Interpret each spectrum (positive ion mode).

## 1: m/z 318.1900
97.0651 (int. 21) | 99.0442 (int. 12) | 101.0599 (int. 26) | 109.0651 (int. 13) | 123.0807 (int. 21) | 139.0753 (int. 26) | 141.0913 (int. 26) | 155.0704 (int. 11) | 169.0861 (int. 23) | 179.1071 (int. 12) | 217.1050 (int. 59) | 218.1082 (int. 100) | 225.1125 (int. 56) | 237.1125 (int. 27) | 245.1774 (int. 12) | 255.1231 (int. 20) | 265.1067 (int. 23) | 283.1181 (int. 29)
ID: C15H28NO6+; most likely C15H24O6 as [M+NH4]+. No structure assigned. This scan alone may not settle the call. It comes off at 4.2 min.
Fragment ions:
- 97.0651 C6H9O+
- 99.0442 C5H7O2+
- 101.0599 C5H9O2+
- 109.0651 C7H9O+
- 123.0807 C8H11O+
- 139.0753 C8H11O2+
- 141.0913 C8H13O2+
- 155.0704 C8H11O3+
- 169.0861 C9H13O3+
- 225.1125 C12H17O4+ (loss of C3H11NO2)
- 237.1125 C13H17O4+ (loss of C2H11NO2)
- 255.1231 C13H19O5+ (loss of C2H9NO)

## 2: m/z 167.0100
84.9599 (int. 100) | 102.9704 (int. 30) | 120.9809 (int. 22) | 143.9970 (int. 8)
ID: Probably not a sample metabolite as such: calcium adduct ion, CaC3H8N2O2Na+. It comes off at 6.0 min.

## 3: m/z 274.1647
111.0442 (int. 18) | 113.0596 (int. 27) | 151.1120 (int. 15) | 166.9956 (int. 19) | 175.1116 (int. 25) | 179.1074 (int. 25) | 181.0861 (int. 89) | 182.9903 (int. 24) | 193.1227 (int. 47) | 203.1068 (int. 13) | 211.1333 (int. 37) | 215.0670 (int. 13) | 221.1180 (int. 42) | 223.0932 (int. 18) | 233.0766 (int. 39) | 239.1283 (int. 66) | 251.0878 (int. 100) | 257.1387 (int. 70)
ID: C13H24NO5+; most likely C13H20O5 as [M+NH4]+. No structure assigned. It comes off at 5.3 min.
Fragment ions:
- 111.0442 C6H7O2+
- 113.0596 C6H9O2+
- 151.1120 C10H15O+
- 175.1116 C12H15O+ (loss of CH9NO4)
- 179.1074 C11H15O2+ (loss of C2H9NO3)
- 181.0861 C10H13O3+ (loss of C3H11NO2)
- 193.1227 C12H17O2+ (loss of CH7NO3)
- 203.1068 C13H15O2+ (loss of H9NO3)
- 211.1333 C12H19O3+ (loss of CH5NO2)
- 221.1180 C13H17O3+ (loss of 2 H2O + NH3)
- 239.1283 C13H19O4+ (loss of H2O + NH3)
- 257.1387 C13H21O5+ (loss of NH3)

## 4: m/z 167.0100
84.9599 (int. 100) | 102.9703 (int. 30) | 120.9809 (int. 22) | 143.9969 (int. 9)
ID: Probably not a sample metabolite as such: calcium adduct ion, CaC3H8N2O2Na+. It comes off at 6.3 min.

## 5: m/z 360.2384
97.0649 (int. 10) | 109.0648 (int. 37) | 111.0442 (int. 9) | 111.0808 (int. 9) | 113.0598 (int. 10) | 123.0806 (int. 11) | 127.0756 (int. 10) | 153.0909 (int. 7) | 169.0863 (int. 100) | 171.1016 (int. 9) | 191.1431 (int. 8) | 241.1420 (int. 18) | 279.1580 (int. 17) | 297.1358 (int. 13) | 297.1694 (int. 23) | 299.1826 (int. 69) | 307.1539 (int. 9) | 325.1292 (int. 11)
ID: Ion formula probably C18H34NO6+. This scan alone may not settle the call. It comes off at 5.1 min.
Fragment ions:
- 97.0649 C6H9O+
- 109.0648 C7H9O+
- 111.0442 C6H7O2+
- 111.0808 C7H11O+
- 113.0598 C6H9O2+
- 123.0806 C8H11O+
- 127.0756 C7H11O2+
- 153.0909 C9H13O2+
- 169.0863 C9H13O3+
- 171.1016 C9H15O3+
- 191.1431 C13H19O+
- 297.1694 C16H25O5+ (loss of C2H9NO)

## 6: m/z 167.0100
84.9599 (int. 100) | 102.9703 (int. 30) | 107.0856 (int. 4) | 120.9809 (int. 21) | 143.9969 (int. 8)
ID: Probably not a sample metabolite as such: calcium adduct ion, CaC3H8N2O2Na+. It comes off at 6.5 min.

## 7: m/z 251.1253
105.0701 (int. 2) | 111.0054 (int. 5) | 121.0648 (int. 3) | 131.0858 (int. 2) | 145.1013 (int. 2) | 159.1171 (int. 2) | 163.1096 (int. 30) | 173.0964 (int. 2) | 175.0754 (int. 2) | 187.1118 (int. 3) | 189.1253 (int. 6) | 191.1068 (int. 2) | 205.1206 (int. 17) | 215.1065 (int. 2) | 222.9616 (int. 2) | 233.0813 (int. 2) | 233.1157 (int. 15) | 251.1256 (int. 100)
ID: C12H20NaO4+; most likely C12H20O4 as [M+Na]+. No structure assigned. It comes off at 5.3 min.
Fragment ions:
- 105.0701 C8H9+
- 111.0054 C3H4NaO3+
- 121.0648 C8H9O+
- 131.0858 C10H11+
- 145.1013 C11H13+
- 159.1171 C12H15+ (loss of H5NaO4)
- 163.1096 C9H16NaO+ (loss of C3H4O3)
- 173.0964 C12H13O+ (loss of H7NaO3)
- 189.1253 C11H18NaO+ (loss of CH2O3)
- 191.1068 C12H15O2+ (loss of H5NaO2)
- 205.1206 C11H18NaO2+ (loss of CH2O2)
- 233.1157 C12H18NaO3+ (loss of H2O)
- 251.1256 C12H20NaO4+ (precursor)

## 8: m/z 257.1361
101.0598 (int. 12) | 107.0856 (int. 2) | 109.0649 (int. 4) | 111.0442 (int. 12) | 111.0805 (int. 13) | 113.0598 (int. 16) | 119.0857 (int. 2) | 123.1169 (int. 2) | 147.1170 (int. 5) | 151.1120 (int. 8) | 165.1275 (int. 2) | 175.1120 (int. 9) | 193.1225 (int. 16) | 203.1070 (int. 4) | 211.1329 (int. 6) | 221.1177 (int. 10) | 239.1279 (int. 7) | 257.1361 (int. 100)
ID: Small ions: 147.1170 C11H15+, 119.0857 C9H11+, 107.0856 C8H11+, 101.0598 C5H9O2+. It comes off at 5.0 min.

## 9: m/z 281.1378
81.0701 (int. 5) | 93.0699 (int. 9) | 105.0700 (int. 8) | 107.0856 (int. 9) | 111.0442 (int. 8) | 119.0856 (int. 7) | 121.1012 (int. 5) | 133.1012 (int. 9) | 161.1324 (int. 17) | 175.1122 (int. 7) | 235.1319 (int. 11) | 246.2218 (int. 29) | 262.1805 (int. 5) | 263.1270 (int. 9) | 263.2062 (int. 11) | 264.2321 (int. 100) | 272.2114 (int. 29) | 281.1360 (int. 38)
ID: C15H21O5+; most likely C15H20O5 as [M+H]+. No structure assigned. Much of the strong signal is not assigned to this ion. It comes off at 5.6 min.

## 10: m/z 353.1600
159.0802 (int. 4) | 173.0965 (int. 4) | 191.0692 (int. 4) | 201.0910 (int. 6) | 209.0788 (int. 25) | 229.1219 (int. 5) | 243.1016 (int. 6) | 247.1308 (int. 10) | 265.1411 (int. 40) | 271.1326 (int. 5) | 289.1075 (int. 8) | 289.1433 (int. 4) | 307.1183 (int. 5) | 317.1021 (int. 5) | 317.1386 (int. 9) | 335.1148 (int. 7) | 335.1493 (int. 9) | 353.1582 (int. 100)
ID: Composition C18H25O7+; not identified further. This scan alone may not settle the call. It comes off at 4.3 min.

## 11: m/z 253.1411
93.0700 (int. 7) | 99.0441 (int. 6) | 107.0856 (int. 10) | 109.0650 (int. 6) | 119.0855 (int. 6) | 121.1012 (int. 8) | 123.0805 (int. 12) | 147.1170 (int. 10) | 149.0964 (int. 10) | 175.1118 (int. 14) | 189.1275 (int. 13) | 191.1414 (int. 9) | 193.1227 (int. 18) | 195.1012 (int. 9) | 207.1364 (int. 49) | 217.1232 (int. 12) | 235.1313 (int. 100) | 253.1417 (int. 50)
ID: Neutral losses: H2O to 235.1313, CH2O2 to 207.1364. Ranked ion formulas (unconfirmed): C12H22NaO4+ 0.50. The first would be C12H22O4 as [M+Na]+. Assuming C12H22NaO4+: assigned ions: 235.1313 C12H20NaO3+, 207.1364 C11H20NaO2+, 193.1227 C12H17O2+, 191.1414 C11H20NaO+, 175.1118 C12H15O+, 149.0964 C10H13O+, 147.1170 C11H15+, 123.0805 C8H11O+, 121.1012 C9H13+, 119.0855 C9H11+, 109.0650 C7H9O+, 107.0856 C8H11+, 99.0441 C5H7O2+, 93.0700 C7H9+. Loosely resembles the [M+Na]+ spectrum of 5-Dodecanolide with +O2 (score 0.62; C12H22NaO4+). It comes off at 5.9 min.

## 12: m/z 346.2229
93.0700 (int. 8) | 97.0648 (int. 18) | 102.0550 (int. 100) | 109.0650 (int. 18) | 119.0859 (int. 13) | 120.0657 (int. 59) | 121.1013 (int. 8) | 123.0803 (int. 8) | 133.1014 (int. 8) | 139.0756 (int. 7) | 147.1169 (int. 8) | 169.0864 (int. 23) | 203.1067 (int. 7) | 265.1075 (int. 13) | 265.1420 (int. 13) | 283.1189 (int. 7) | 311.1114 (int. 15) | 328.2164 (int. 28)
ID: Small ions: 133.1014 C10H13+, 121.1013 C9H13+, 120.0657 C4H10NO3+, 119.0859 C9H11+, 109.0650 C7H9O+, 102.0550 C4H8NO2+, 97.0648 C6H9O+, 93.0700 C7H9+. Ranked ion formulas (unconfirmed): C17H32NO6+ 0.23. It comes off at 4.3 min.

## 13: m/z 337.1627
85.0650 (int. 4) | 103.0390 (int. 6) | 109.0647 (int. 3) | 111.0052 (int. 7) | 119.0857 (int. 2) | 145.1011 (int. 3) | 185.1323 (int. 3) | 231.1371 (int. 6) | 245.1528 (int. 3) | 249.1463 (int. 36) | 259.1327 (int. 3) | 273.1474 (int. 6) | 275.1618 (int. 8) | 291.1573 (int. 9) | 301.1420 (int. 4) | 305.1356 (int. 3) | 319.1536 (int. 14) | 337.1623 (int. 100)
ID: Ion formula probably C16H26NaO6+. This scan alone may not settle the call. It comes off at 5.9 min.
Fragment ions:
- 85.0650 C5H9O+
- 103.0390 C4H7O3+
- 109.0647 C7H9O+
- 111.0052 C3H4NaO3+
- 119.0857 C9H11+
- 145.1011 C11H13+
- 185.1323 C14H17+
- 231.1371 C15H19O2+
- 245.1528 C16H21O2+ (loss of H5NaO4)
- 249.1463 C13H22NaO3+ (loss of C3H4O3)
- 259.1327 C16H19O3+ (loss of H7NaO3)
- 273.1474 C15H22NaO3+ (loss of CH2O2 + H2O)
- 275.1618 C15H24NaO3+ (loss of CH2O3)
- 291.1573 C15H24NaO4+ (loss of CH2O2)
- 305.1356 C15H22NaO5+ (loss of CH4O)
- 337.1623 C16H26NaO6+ (precursor)

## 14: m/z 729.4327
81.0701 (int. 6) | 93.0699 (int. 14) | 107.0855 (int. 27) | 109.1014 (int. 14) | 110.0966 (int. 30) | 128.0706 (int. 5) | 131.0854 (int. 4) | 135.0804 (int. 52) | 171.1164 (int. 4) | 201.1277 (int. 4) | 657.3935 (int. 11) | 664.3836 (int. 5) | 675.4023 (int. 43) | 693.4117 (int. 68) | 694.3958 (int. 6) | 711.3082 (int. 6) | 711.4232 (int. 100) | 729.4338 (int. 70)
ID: C40H61N2O10+; most likely C40H60N2O10 as [M+H]+. No structure assigned. It comes off at 5.8 min.
Fragment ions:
- 81.0701 C6H9+
- 93.0699 C7H9+
- 107.0855 C8H11+
- 109.1014 C8H13+
- 110.0966 C7H12N+
- 128.0706 C6H10NO2+
- 131.0854 C10H11+
- 135.0804 C9H11O+
- 171.1164 C13H15+
- 201.1277 C14H17O+
- 657.3935 C40H53N2O6+ (loss of H8O4)
- 664.3836 C39H54NO8+ (loss of CH7NO2)
- 675.4023 C40H55N2O7+ (loss of 3 H2O)
- 693.4117 C40H57N2O8+ (loss of 2 H2O)
- 694.3958 C40H56NO9+ (loss of H2O + NH3)
- 711.4232 C40H59N2O9+ (loss of H2O)
- 729.4338 C40H61N2O10+ (precursor)

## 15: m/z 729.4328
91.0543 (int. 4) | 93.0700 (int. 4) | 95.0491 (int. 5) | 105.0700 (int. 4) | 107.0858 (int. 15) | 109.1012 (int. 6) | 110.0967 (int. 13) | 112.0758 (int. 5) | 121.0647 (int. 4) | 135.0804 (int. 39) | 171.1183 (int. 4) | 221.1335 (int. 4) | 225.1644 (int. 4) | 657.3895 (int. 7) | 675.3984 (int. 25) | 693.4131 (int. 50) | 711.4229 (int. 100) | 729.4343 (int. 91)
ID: C40H61N2O10+; most likely C40H60N2O10 as [M+H]+. No structure assigned. It comes off at 5.7 min.
Fragment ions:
- 91.0543 C7H7+
- 93.0700 C7H9+
- 95.0491 C6H7O+
- 105.0700 C8H9+
- 107.0858 C8H11+
- 109.1012 C8H13+
- 110.0967 C7H12N+
- 112.0758 C6H10NO+
- 121.0647 C8H9O+
- 135.0804 C9H11O+
- 225.1644 C17H21+
- 657.3895 C40H53N2O6+ (loss of H8O4)
- 693.4131 C40H57N2O8+ (loss of 2 H2O)
- 711.4229 C40H59N2O9+ (loss of H2O)
- 729.4343 C40H61N2O10+ (precursor)

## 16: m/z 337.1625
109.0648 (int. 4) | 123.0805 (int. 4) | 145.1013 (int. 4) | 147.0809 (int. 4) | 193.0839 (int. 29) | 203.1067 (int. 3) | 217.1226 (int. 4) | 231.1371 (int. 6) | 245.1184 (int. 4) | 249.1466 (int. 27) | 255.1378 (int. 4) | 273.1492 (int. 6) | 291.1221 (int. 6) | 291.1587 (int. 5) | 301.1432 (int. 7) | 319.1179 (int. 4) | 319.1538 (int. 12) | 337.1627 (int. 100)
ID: Ion formula probably C16H26NaO6+. This scan alone may not settle the call. It comes off at 5.2 min.
Fragment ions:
- 109.0648 C7H9O+
- 123.0805 C8H11O+
- 145.1013 C11H13+
- 147.0809 C10H11O+
- 193.0839 C9H14NaO3+
- 203.1067 C13H15O2+
- 217.1226 C14H17O2+
- 245.1184 C15H17O3+ (loss of CH9NaO3)
- 249.1466 C13H22NaO3+ (loss of C3H4O3)
- 337.1627 C16H26NaO6+ (precursor)

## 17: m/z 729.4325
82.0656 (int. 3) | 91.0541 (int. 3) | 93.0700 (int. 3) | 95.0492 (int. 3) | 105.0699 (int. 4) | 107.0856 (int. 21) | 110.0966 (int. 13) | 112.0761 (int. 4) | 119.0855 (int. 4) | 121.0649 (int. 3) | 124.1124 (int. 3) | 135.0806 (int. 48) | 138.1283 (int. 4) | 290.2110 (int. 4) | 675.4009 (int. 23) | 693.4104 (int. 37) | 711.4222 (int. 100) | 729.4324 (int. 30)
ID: C40H61N2O10+; most likely C40H60N2O10 as [M+H]+. No structure assigned. This scan alone may not settle the call. It comes off at 5.9 min.
Fragment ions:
- 107.0856 C8H11+
- 110.0966 C7H12N+
- 135.0806 C9H11O+
- 138.1283 C9H16N+
- 675.4009 C40H55N2O7+ (loss of 3 H2O)
- 693.4104 C40H57N2O8+ (loss of 2 H2O)
- 711.4222 C40H59N2O9+ (loss of H2O)
- 729.4324 C40H61N2O10+ (precursor)

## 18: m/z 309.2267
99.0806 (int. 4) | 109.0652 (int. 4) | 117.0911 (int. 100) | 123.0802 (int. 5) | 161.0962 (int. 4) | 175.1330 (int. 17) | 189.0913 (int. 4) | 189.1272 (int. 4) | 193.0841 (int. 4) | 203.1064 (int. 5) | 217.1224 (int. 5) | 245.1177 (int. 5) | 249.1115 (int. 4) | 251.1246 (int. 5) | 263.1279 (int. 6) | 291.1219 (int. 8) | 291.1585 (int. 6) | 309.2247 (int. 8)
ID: Ion formula probably C15H33O6+. It comes off at 5.5 min.
Candidates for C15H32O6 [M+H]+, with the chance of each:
- PPG (5), CC(O)COC(C)COC(C)COC(C)COC(C)CO (21%)
- not listed (79%)
Fragment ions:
- 109.0652 C7H9O+
- 117.0911 C6H13O2+
- 123.0802 C8H11O+
- 175.1330 C9H19O3+
- 309.2247 C15H33O6+ (precursor)

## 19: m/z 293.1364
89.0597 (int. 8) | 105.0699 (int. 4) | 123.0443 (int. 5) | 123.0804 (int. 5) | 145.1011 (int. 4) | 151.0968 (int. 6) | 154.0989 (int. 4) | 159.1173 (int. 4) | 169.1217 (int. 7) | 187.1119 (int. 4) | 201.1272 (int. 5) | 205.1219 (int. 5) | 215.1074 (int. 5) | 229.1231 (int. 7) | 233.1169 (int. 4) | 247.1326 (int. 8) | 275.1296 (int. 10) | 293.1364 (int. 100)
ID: Composition C14H22NaO5+; not identified further. Another ion of the same compound would help confirm this. It comes off at 5.8 min.
Fragment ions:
- 89.0597 C4H9O2+
- 105.0699 C8H9+
- 123.0443 C7H7O2+
- 123.0804 C8H11O+
- 145.1011 C11H13+
- 151.0968 C6H15O4+
- 159.1173 C12H15+
- 169.1217 C10H17O2+
- 187.1119 C13H15O+
- 201.1272 C14H17O+ (loss of H5NaO4)
- 205.1219 C13H17O2+ (loss of CH5NaO3)
- 215.1074 C14H15O2+ (loss of H7NaO3)
- 233.1169 C14H17O3+ (loss of H5NaO2)
- 293.1364 C14H22NaO5+ (precursor)

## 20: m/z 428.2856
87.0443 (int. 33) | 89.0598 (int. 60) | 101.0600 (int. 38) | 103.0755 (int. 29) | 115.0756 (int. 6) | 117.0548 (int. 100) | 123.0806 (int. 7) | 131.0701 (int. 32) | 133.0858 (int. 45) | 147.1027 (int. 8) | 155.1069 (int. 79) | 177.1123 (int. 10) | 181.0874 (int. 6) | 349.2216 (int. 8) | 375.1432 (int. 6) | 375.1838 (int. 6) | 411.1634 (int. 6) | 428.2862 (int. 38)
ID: C19H42NO9+; most likely C19H38O9 as [M+NH4]+. No structure assigned. It comes off at 5.9 min.
Fragment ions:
- 87.0443 C4H7O2+
- 89.0598 C4H9O2+
- 101.0600 C5H9O2+
- 103.0755 C5H11O2+
- 115.0756 C6H11O2+
- 117.0548 C5H9O3+
- 123.0806 C8H11O+
- 131.0701 C6H11O3+
- 133.0858 C6H13O3+
- 147.1027 C7H15O3+
- 155.1069 C9H15O2+
- 177.1123 C8H17O4+
- 349.2216 C17H33O7+ (loss of C2H9NO2)
- 428.2862 C19H42NO9+ (precursor)

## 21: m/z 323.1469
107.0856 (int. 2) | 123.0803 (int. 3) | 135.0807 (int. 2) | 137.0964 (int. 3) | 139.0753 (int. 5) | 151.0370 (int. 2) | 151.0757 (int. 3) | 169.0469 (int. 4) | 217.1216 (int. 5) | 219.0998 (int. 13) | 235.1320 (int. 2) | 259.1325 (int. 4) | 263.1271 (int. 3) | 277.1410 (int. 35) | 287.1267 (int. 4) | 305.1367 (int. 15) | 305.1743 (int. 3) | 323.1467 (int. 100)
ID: Ion formula probably C15H24NaO6+. This scan alone may not settle the call. It comes off at 6.0 min.
Fragment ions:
- 107.0856 C8H11+
- 123.0803 C8H11O+
- 135.0807 C9H11O+
- 137.0964 C9H13O+
- 139.0753 C8H11O2+
- 151.0370 C6H8NaO3+
- 151.0757 C9H11O2+
- 169.0469 C6H10NaO4+
- 217.1216 C14H17O2+
- 219.0998 C11H16NaO3+
- 263.1271 C15H19O4+ (loss of H5NaO2)
- 277.1410 C14H22NaO4+ (loss of CH2O2)
- 305.1367 C15H22NaO5+ (loss of H2O)
- 323.1467 C15H24NaO6+ (precursor)

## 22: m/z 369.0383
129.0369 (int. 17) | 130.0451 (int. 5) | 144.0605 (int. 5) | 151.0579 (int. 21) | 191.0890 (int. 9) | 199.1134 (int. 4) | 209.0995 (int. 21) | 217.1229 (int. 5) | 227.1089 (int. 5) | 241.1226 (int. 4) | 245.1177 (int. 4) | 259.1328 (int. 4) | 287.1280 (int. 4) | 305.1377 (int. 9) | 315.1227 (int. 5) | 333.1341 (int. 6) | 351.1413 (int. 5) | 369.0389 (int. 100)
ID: Ranked ion formulas (unconfirmed): C16H18O4PS2+ 0.15; C17H18ClO3S2+ 0.15. It comes off at 4.5 min.

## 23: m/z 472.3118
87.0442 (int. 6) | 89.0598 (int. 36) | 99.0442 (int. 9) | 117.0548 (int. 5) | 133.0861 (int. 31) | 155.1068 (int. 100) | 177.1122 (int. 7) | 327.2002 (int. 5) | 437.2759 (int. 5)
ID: C21H46NO10+; most likely C21H42O10 as [M+NH4]+. No structure assigned. It comes off at 6.0 min.
Fragment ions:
- 87.0442 C4H7O2+
- 89.0598 C4H9O2+
- 99.0442 C5H7O2+
- 117.0548 C5H9O3+
- 133.0861 C6H13O3+
- 155.1068 C9H15O2+
- 177.1122 C8H17O4+
- 437.2759 C21H41O9+ (loss of H2O + NH3)

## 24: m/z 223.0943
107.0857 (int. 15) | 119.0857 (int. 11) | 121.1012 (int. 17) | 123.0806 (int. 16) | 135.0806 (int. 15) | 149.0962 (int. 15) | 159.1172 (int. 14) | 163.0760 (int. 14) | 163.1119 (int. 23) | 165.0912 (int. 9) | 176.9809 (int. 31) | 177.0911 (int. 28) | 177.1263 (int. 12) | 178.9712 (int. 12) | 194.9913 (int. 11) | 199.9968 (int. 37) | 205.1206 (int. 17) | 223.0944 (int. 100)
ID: Ion formula probably C10H16NaO4+. It comes off at 4.9 min.
Fragment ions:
- 107.0857 C8H11+
- 119.0857 C9H11+
- 121.1012 C9H13+
- 123.0806 C8H11O+
- 135.0806 C9H11O+ (loss of CH5NaO3)
- 149.0962 C10H13O+ (loss of H3NaO3)
- 163.0760 C10H11O2+ (loss of H5NaO2)
- 165.0912 C10H13O2+ (loss of H3NaO2)
- 223.0944 C10H16NaO4+ (precursor)

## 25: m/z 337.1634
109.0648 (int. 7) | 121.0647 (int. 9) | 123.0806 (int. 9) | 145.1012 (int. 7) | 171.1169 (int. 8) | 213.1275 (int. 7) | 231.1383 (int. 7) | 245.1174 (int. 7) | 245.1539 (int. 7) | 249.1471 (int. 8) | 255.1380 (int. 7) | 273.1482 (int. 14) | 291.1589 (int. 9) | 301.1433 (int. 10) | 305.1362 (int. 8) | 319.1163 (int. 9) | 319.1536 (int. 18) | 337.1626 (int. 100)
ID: Neutral losses: H2O to 319.1536, 2 H2O to 301.1433, CH2O2 to 291.1589, CH2O2 + H2O to 273.1482. Ranked ion formulas (unconfirmed): C18H25O6+ 0.75. The first would be C18H24O6 as [M+H]+. Assuming C18H25O6+: main product ions: 319.1536 C18H23O5+, 301.1433 C18H21O4+, 291.1589 C17H23O4+, 273.1482 C17H21O3+, 255.1380 C17H19O2+, 245.1539 C16H21O2+, 245.1174 C15H17O3+, 231.1383 C15H19O2+, 213.1275 C15H17O+, 171.1169 C13H15+, 145.1012 C11H13+, 123.0806 C8H11O+, 121.0647 C8H9O+, 109.0648 C7H9O+. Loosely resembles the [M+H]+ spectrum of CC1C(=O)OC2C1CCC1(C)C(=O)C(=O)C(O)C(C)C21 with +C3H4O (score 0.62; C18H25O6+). It comes off at 5.8 min.

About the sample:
Source: Pseudo-nitzschia multiseries
Mass spectrometer: Q-Exactive
Material: culture dissolved organic matter
Extract: filtered (DOM)
Study: Pseudonitzschia Metabolomes
Keywords: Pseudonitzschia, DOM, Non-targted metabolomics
